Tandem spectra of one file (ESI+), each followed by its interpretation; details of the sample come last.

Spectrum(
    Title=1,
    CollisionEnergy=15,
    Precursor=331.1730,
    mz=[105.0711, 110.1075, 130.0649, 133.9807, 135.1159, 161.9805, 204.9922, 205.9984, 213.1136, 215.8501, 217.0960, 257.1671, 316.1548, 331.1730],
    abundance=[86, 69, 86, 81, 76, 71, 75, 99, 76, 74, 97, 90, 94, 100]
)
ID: Ion formula probably C19H24NO4+. The selected precursor is its M+1 isotope peak. Retention time: 3.3 min.

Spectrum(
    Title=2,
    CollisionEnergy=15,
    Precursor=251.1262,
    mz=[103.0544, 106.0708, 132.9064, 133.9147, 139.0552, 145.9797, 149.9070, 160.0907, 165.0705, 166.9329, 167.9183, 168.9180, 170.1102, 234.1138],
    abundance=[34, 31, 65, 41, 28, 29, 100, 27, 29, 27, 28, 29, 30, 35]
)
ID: By mass alone: 103.0544 C8H7+. No confident formula. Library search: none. The spectrum may be mixed. Retention time: 3.3 min.

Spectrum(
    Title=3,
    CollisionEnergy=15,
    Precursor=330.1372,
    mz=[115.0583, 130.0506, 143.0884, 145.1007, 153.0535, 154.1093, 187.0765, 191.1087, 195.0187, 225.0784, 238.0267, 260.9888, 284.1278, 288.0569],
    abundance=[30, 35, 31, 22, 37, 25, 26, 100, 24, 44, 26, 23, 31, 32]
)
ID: Ion C15H24NO5S+, likely [M+H]+ of C15H23NO5S; structure open. This scan alone may not settle the call. Estimated probability 0.81. Retention time: 3.6 min.
Fragment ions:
- 115.0583 C6H11S+
- 130.0506 C5H8NO3+
- 143.0884 C8H15S+
- 145.1007 C11H13+
- 153.0535 C8H9O3+
- 187.0765 C12H11O2+
- 191.1087 C9H19O2S+
- 225.0784 C8H17O5S+

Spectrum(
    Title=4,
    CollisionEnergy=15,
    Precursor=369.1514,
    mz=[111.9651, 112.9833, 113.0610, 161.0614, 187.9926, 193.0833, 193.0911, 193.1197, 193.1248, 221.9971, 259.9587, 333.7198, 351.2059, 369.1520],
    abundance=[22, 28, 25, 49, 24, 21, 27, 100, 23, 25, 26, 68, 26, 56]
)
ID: Ion formula probably C16H26NaO8+. This scan alone may not settle the call. Some main peaks are unassigned, so the spectrum may be mixed. Retention time: 3.7 min.

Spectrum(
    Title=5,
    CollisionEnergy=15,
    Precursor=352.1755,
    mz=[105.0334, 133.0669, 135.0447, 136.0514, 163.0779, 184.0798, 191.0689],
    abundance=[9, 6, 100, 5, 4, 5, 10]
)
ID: Ion formula probably C18H26NO6+. Estimated probability 0.59. Retention time: 3.9 min.
Fragment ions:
- 105.0334 C7H5O+
- 135.0447 C8H7O2+
- 191.0689 C11H11O3+

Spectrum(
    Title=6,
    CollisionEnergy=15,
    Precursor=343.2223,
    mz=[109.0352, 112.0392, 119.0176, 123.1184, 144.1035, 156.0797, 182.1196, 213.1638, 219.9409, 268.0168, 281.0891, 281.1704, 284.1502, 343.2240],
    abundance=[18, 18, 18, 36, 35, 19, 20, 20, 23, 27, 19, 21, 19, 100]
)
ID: Losses from the precursor: C3H9N to 284.1502. By mass alone: 112.0392 C5H6NO2+. No confident formula. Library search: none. Retention time: 4.4 min.

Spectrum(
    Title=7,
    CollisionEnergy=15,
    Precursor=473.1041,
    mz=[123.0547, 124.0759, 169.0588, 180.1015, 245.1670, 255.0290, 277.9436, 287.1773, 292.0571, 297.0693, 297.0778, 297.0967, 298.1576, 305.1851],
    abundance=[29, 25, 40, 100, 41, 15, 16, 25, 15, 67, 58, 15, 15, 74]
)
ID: Formula candidates: C19H25N2O8S2+, score 0.11. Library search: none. Retention time: 4.4 min.

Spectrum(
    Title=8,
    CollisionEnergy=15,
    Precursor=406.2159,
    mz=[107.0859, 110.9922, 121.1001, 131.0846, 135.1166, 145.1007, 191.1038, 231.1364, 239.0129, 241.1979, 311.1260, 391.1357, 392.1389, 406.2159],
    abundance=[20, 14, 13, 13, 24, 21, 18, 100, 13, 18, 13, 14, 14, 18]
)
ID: By mass alone: 107.0859 C8H11+. No confident formula. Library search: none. Retention time: 4.5 min.

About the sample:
Mass spectrometer: Waters SYNAPT G2-S
